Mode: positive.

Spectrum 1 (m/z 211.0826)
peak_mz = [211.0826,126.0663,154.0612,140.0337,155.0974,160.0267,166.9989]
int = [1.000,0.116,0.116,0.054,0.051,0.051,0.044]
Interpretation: [M+H]+ of C8H10N4O3; best candidate, uncertain: 1,3,7-trimethyluric acid, Cn1c(=O)c2c(nc(O)n2C)n(C)c1=O. Eluted at 357 s.
Possible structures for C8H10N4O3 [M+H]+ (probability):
1,3,7-trimethyluric acid, Cn1c(=O)c2c(nc(O)n2C)n(C)c1=O: 55%
1,3,9-trimethyluric acid, Cn1c(=O)c2[nH]c(=O)n(C)c2n(C)c1=O: 19%
6-methyl-1-(1,2,4-oxadiazol-3-ylmethyl)piperazine-2,5-dione, CC1C(=O)NCC(=O)N1Cc1ncon1: 12%
other: 14%
Annotated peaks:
211.0826 C8H11N4O3+ precursor
154.0612 C6H8N3O2+ (loss of C2H3NO)
140.0337 C6H6NO3+ (loss of C2H5N3)
126.0663 C5H8N3O+ (loss of C3H3NO2)

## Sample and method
Organism: Camellia sinensis
Mass spectrometer: Thermo Q-Exactive Focus
Sample metadata: treatment: Huazhuan brick tea; time: 1 years storage; material: dark tea leaves; factory: Hunan Baishaxi Tea Factory Co. Ltd
Title: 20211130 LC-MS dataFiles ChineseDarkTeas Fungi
